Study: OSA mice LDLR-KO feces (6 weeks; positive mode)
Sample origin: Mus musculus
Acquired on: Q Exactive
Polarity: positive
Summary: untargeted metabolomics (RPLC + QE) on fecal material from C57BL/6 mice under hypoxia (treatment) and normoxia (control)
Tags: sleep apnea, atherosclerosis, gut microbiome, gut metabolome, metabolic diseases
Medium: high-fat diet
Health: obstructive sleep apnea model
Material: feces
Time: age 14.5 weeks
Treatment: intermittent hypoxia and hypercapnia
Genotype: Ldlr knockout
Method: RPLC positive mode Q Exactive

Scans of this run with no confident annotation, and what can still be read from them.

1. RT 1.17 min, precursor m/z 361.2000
70.0654:9[C4H8N+] 72.0810:17[C4H10N+] 74.0603:24[C3H8NO+] 84.0446:10[C4H6NO+] 84.0809:11[C5H10N+] 86.0965:60[C5H12N+] 96.0445:9[C5H6NO+] 116.0708:17[C5H10NO2+] 119.0819:7[C4H11N2O2+] 130.0866:7[C6H12NO2+] 132.1022:22[C6H14NO2+] 140.0709:18[C7H10NO2+] 147.1130:11[C6H15N2O2+] 150.0915:23[C9H12NO+] 152.1072:13[C9H14NO+] 164.1071:41[C10H14NO+] 166.1228:13[C10H16NO+] 168.0657:9[C8H10NO3+] 182.1179:14[C10H16NO2+] 185.0922:10[C8H13N2O3+] 186.1152:13 187.1443:17[C9H19N2O2+] 200.1284:65[C10H18NO3+] 201.1329:7 203.1030:32[C8H15N2O4+] 215.1391:7[C10H19N2O3+] 218.1387:13[C10H20NO4+] 231.0975:25[C9H15N2O5+] 263.1749:11[C15H23N2O2+ (CH6O5 lost)] 307.1645:49[C16H23N2O4+ (3 H2O lost)] 308.1672:13 309.1801:100 325.1753:37[C16H25N2O5+ (2 H2O lost)] 326.1780:10 327.1909:11 343.1892:8[C16H27N2O6+ (H2O lost)]
Result: Best ion formula, uncertain: C16H29N2O7+. This scan alone may not settle the call. (p = 0.74)

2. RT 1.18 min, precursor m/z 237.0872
60.0449:2 70.0654:4[C4H8N+] 72.0811:7 74.0602:2 84.0453:3 84.0809:6[C5H10N+] 86.0965:9 120.0446:33[C7H6NO+] 120.0809:19[C8H10N+] 121.0286:12[C7H5O2+] 121.0479:3 129.1024:5 130.0865:3 146.0600:2 147.1130:3 162.0550:100[C9H8NO2+ (*C(=O)c1ccc(NC(C)=O)cc1)] 163.0585:11 166.0864:18[C9H12NO2+ (C2HNO2 lost)] 220.1333:3
Result: [M+H]+ of C11H12N2O4, probably 2-[(4-acetamidobenzoyl)amino]acetic acid, CC(=O)Nc1ccc(C(=O)NCC(=O)O)cc1. Class: Benzene and substituted derivatives. (p = 0.73).
Structure candidates for C11H12N2O4 [M+H]+, most likely first: 0.73 2-[(4-acetamidobenzoyl)amino]acetic acid, CC(=O)Nc1ccc(C(=O)NCC(=O)O)cc1; 0.27 not listed

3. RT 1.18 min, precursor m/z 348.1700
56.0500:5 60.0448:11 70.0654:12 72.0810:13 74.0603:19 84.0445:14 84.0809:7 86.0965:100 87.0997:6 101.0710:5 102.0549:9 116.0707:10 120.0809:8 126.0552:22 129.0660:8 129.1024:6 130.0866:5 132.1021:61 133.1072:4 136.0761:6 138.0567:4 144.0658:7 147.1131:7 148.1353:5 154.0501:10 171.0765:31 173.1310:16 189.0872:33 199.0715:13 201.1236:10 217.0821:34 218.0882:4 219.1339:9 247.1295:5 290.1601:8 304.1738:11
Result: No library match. No formula scored well. By mass alone: 144.0658 C6H10NO3+, 120.0809 C8H10N+, 116.0707 C5H10NO2+, 102.0549 C4H8NO2+, 86.0965 C5H12N+, 84.0809 C5H10N+, 84.0445 C4H6NO+, 74.0603 C3H8NO+, 72.0810 C4H10N+, 70.0654 C4H8N+, 60.0448 C2H6NO+. Often a marker: 86.0965 (leucine or isoleucine immonium); isomers are possible.

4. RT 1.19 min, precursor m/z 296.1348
60.0452:4[C2H6NO+] 69.0708:5[C5H9+] 70.0654:11[C4H8N+] 72.0810:8[C4H10N+] 74.0608:5[C3H8NO+] 84.0445:7[C4H6NO+] 84.0809:13[C5H10N+] 85.0290:3 86.0965:87[C5H12N+] 87.1006:8 95.0604:77[C5H7N2+] 96.0642:3 102.0558:4[C4H8NO2+] 110.0713:8[C5H8N3+] 116.0718:3 120.0808:13[C8H10N+] 121.0412:4 121.0856:5 122.0714:11[C6H8N3+] 129.1024:7[C6H13N2O+] 130.0881:5 132.0809:22[C9H10N+] 136.0621:21[C5H6N5+] 136.0762:8[C8H10NO+] 139.0504:19[C6H7N2O2+] 139.0993:3 164.0932:100[C7H10N5+] 165.0564:3 165.0967:7 166.0883:4 178.0865:7[C10H12NO2+] 182.0814:8[C9H12NO3+] 250.1072:23 251.1145:3 296.1339:17[C12H18N5O4+ (precursor)]
Result: Best ion formula, uncertain: C12H18N5O4+. (p = 0.66).
Structure candidates for C12H17N5O4 [M+H]+, most likely first: 0.26 N6,N6-Dimethyladenosine, CN(C)c1ncnc2c1ncn2C1OC(CO)C(O)C1O; 0.74 not listed

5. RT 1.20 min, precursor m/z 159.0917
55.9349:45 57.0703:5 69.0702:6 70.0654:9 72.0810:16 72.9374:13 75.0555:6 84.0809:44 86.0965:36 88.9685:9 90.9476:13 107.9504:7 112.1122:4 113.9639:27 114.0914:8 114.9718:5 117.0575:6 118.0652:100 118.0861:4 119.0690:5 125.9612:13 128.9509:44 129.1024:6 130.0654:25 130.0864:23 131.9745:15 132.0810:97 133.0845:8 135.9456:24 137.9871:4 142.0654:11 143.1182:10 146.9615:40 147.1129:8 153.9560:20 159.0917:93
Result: The ion is C10H11N2+.

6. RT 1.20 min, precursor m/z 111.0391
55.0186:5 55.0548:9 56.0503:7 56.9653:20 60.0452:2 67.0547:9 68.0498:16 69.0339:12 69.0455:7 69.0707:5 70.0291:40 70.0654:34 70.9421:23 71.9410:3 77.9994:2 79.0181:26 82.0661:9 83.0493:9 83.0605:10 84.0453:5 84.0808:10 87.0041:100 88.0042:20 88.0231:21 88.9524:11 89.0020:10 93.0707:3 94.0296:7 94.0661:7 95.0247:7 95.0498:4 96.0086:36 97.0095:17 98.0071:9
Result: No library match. No formula scored well.

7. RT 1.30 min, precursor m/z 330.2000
70.0654:77[C4H8N+] 72.0810:64[C4H10N+] 74.0603:10[C3H8NO+] 84.0445:9[C4H6NO+] 84.0809:6[C5H10N+] 86.0965:100[C5H12N+] 102.0550:22[C4H8NO2+] 116.0707:18[C5H10NO2+] 118.0864:8[C5H12NO2+] 127.0867:6[C6H11N2O+] 129.1025:13[C6H13N2O+] 132.1022:22[C6H14NO2+] 147.1130:8[C6H15N2O2+] 155.0814:19[C7H11N2O2+] 157.1337:8[C8H17N2O+] 169.0972:10[C8H13N2O2+] 171.1129:13[C8H15N2O2+] 173.0923:39[C7H13N2O3+] 183.1494:7[C10H19N2O+] 186.1240:15[C8H16N3O2+] 187.1080:28[C8H15N2O3+] 187.1467:7[C14H19+] 197.1288:6[C10H17N2O2+] 199.1081:14[C9H15N2O3+] 199.1808:20[C11H23N2O+] 201.0874:26[C8H13N2O4+] 214.1187:10[C9H16N3O3+] 215.1028:15[C9H15N2O4+] 217.1183:30[C9H17N2O4+] 227.1756:8[C12H23N2O2+] 229.1544:31[C11H21N2O3+] 232.1306:6 233.1135:7[C9H17N2O5+ (C6H11N lost)] 243.1333:8[C11H19N2O4+ (C4H9NO lost)] 250.1432:13[C14H20NO3+ (CH8N2O2 lost)] 330.2019:14[C15H28N3O5+ (precursor)]
Result: C15H28N3O5+; most likely C15H27N3O5 as [M+H]+. No structure assigned. (p = 0.86)

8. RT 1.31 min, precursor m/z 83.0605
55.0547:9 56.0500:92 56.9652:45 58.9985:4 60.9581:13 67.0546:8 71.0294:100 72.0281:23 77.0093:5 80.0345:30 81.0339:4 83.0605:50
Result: Best ion formula, uncertain: C4H7N2+. This scan alone may not settle the call. Much of the strong signal is not assigned to this ion.
